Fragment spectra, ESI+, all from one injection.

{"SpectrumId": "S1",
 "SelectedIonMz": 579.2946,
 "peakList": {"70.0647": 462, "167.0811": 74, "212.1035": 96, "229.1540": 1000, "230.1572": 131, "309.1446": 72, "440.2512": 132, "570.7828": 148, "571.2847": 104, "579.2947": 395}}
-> By mass alone: 167.0811 C8H11N2O2+, 70.0647 C4H8N+. Retention 6.1 min.

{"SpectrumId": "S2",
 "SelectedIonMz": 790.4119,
 "peakList": {"70.0646": [114, "C4H8N+"], "120.0803": 116, "155.0810": [138, "C7H11N2O2+"], "229.1542": 611, "233.1278": [178, "C13H17N2O2+"], "261.1228": [205, "C14H17N2O3+"], "286.1756": 306, "383.2283": 511, "384.2315": 105, "790.4137": [1000, "precursor"]}}
-> Likely CCC(C)C(NC(=O)C1CCCN1C(=O)CNC(=O)C1CCCN1C(=O)C(Cc1ccccc1)NC(=O)C1CCCN1C(=O)C(N)Cc1ccc(O)cc1)C(=O)O or a close isomer (C41H55N7O9, [M+H]+). Retention 6.2 min.
Possible structures for C41H55N7O9 [M+H]+ (probability): 0.73 CCC(C)C(NC(=O)C1CCCN1C(=O)CNC(=O)C1CCCN1C(=O)C(Cc1ccccc1)NC(=O)C1CCCN1C(=O)C(N)Cc1ccc(O)cc1)C(=O)O; 0.27 something else

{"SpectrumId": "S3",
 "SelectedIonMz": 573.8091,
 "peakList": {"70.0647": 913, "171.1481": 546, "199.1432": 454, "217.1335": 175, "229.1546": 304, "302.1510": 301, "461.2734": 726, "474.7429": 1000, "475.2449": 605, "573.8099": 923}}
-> By mass alone: 70.0647 C4H8N+. Retention 6.1 min.

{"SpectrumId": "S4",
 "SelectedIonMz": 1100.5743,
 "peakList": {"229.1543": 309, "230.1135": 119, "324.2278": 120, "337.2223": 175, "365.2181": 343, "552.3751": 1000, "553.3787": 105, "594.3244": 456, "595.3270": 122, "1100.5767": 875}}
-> Ion formula probably C55H78N11O13+. Retention 6.1 min.

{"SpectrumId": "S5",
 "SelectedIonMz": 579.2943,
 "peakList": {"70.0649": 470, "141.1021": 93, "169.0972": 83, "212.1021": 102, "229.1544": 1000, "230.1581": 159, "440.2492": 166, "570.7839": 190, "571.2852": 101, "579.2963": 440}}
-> By mass alone: 141.1021 C7H13N2O+, 70.0649 C4H8N+. Retention 6.1 min.

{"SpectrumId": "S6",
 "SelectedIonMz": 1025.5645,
 "peakList": {"169.1333": [108, "C9H17N2O+"], "197.1283": [158, "C10H17N2O2+"], "342.1810": [67, "C19H24N3O3+"], "344.1813": 133, "455.2649": 125, "554.3337": 94, "583.3230": 209, "682.3915": 219, "683.3946": 80, "1025.5637": [1000, "precursor"]}}
-> Ion formula probably C50H77N10O13+. Retention 6.2 min.

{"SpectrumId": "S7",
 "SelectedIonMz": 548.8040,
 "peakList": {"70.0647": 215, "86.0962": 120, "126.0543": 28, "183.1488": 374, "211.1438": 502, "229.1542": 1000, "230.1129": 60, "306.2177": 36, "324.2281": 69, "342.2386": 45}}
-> By mass alone: 86.0962 C5H12N+, 70.0647 C4H8N+. Retention 6.1 min.

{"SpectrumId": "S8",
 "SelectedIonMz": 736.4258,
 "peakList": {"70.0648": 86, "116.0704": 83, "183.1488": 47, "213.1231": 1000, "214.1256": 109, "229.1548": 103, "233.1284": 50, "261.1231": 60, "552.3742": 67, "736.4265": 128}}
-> By mass alone: 116.0704 C5H10NO2+, 70.0648 C4H8N+. Retention 6.1 min.

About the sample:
Species: Burkholderia
Acquired on: impact
Strain: Burkholderia thailandensis E264
Medium: LB
Extract: solid-phase extraction
Time: 24 h
Project: Burkholderia trimethoprim LB
